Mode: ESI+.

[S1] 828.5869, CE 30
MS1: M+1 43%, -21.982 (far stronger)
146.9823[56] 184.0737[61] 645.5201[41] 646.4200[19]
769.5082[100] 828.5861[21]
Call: Composition C47H84NNaO7P+; not identified further. Likely class: Glycerophospholipids. This ion alone may not settle the call. Observed at 12.7 min.
Peak assignments: 828.5861 precursor; 146.9823 C2H5NaO4P+

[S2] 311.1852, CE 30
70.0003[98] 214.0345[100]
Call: Tentative composition C17H27O5+. This ion alone may not settle the call. Much of the strong signal is not assigned to this ion. The spectrum may be mixed. Observed at 12.7 min.

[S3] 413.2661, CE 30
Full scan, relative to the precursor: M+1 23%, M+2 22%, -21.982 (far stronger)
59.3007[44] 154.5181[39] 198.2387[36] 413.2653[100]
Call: Composition C24H38NaO4+; not identified further. A better scan would help confirm this. Much of the strong signal is not assigned to this ion. Observed at 12.7 min.

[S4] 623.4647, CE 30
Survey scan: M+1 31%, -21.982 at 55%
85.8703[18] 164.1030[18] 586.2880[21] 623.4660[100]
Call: Tentative composition C38H64NaO5+. This ion alone may not settle the call. Observed at 12.7 min.

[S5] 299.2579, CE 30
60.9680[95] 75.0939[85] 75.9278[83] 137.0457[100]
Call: Tentative composition C18H35O3+. May be an in-source fragment. Much of the strong signal is not assigned to this ion. The spectrum may be mixed. Observed at 12.7 min.

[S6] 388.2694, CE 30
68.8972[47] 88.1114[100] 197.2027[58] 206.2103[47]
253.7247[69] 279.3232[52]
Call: Tentative composition C20H38NO6+. This ion alone may not settle the call. Much of the strong signal is not assigned to this ion. The spectrum may be mixed. Observed at 12.7 min.

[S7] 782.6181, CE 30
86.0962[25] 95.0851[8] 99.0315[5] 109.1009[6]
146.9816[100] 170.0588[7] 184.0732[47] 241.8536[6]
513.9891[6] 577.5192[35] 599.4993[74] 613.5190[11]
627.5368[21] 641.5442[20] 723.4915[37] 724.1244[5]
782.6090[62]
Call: By mass alone: 109.1009 C8H13+, 95.0851 C7H11+, 86.0962 C5H12N+. No formula scored well. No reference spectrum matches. The spectrum may be mixed. Observed at 12.7 min.

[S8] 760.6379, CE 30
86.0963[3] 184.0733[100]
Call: Lipid SM 38:1;O2 (C43H87N2O6P, [M+H]+); chains and positions are not fixed. What was isolated is the M+1 isotope of that ion. The spectrum may be mixed. Observed at 12.7 min.

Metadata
Species: Caenorhabditis elegans
Acquired on: Thermo Orbitrap ID-X Tribrid
Method: positive mode lipidomics, C18
Medium: NGM plates with OP50, 51 mM NaCl
Genotype: wild type
Material: whole worms (day 1 adults)
Time: day 1 adult
Sample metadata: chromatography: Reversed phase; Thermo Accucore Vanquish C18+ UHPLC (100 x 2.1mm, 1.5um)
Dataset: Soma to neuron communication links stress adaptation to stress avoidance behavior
